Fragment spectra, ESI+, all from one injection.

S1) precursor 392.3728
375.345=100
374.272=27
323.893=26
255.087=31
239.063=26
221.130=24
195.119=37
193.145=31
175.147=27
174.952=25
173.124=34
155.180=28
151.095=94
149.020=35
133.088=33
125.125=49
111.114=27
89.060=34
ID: Ion formula probably C22H50NO4+. This scan alone may not settle the call. Some main peaks are unassigned, so the spectrum may be mixed. Retention time: 501 s.

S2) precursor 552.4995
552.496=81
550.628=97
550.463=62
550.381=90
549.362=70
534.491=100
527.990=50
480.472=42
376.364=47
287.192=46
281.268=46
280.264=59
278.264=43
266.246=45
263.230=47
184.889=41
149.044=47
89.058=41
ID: Ion formula probably C34H66NO4+. Some main peaks are unassigned, so the spectrum may be mixed. Retention time: 538 s.

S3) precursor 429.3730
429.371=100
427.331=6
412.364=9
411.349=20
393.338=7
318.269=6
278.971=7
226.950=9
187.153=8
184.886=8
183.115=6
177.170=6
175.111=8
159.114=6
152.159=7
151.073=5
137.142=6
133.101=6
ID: The ion is C29H49O2+. This scan alone may not settle the call. Retention time: 533 s.

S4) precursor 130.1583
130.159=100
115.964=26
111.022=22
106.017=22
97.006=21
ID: Ion formula probably C8H20N+. Retention time: 557 s.

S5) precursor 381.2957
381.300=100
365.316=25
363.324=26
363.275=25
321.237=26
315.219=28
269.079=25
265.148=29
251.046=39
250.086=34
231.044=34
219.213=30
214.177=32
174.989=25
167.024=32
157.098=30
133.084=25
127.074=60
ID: Ion formula probably C21H42NaO4+. This ion alone may not settle the call. Some main peaks are unassigned, so the spectrum may be mixed. Retention time: 489 s.

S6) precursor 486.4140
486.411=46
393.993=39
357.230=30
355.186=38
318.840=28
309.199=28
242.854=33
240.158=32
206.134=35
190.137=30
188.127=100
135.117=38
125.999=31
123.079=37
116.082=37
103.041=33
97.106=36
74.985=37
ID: Ion formula probably C26H57NNaO5+. This ion alone may not settle the call. Some main peaks are unassigned, so the spectrum may be mixed. Retention time: 528 s.

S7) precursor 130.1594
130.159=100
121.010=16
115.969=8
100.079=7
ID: Ion formula probably C8H20N+. Retention time: 531 s.

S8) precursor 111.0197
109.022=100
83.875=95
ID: Ion formula probably C2H8O3P+. This scan alone may not settle the call. Some main peaks are unassigned, so the spectrum may be mixed. Retention time: 506 s.

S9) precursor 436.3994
420.374=29
419.375=100 = C24H51O5+
401.346=9
384.443=9
335.238=9
311.298=9
225.261=9
196.129=12
195.124=22 = C8H19O5+
193.090=10
177.111=9
151.152=9
151.097=21 = C6H15O4+
149.072=12
133.085=16
99.115=9 = C7H15+
97.098=13
89.060=11
ID: Ion formula probably C24H54NO5+. Retention time: 498 s.
Possible structures for C24H50O5 [M+NH4]+ (probability): 0.48 2-[2-[2-(2-hexadecoxyethoxy)ethoxy]ethoxy]ethanol, CCCCCCCCCCCCCCCCOCCOCCOCCOCCO; 0.52 none of these

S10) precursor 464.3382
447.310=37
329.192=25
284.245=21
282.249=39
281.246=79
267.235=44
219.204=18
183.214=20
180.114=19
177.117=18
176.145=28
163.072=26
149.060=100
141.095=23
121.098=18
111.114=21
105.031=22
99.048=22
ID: Ion formula probably C27H46NO5+. This scan alone may not settle the call. Some main peaks are unassigned, so the spectrum may be mixed. Retention time: 523 s.

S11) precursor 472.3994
472.398=56 = C27H54NO5+ precursor
342.335=5 = C21H44NO2+
273.266=5
207.141=5
206.141=14
199.091=5
189.130=17
188.128=100 = C9H18NO3+
180.136=6
177.115=5
172.115=8
170.113=10
165.126=5 = C11H17O+
160.127=5
155.103=5
127.952=6
114.095=6
102.055=5 = C4H8NO2+
ID: Ion formula probably C27H54NO5+. Retention time: 506 s.

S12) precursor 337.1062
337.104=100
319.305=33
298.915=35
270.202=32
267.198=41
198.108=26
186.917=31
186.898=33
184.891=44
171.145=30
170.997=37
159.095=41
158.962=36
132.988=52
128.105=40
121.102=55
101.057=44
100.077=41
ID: Low-mass fragments fit 121.102 C9H13+, 100.077 C5H10NO+. Retention time: 529 s.

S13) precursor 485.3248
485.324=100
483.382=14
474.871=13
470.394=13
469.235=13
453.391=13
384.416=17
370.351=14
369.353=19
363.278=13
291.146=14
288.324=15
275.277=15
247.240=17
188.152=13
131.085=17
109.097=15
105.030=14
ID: Ion formula probably C23H50O8P+. This spectrum alone may not be enough to confirm it. Some main peaks are unassigned, so the spectrum may be mixed. Retention time: 555 s.

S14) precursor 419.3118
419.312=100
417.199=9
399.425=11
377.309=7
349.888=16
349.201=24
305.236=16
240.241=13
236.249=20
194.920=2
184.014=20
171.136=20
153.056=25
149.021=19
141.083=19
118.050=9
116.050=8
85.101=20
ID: Ion formula probably C24H44NaO4+. This ion alone may not settle the call. Retention time: 520 s.

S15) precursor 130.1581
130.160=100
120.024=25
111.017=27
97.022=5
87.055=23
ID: Ion formula probably C8H20N+. This scan alone may not settle the call. Retention time: 546 s.

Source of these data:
Organism: Homo sapiens
MS platform: maXis
Material: skin swab, Face
Method: C18 positive ESI, maXis Q-TOF
Time: week 9
Treatment: personal products resumed
Clinical group: healthy
Dataset: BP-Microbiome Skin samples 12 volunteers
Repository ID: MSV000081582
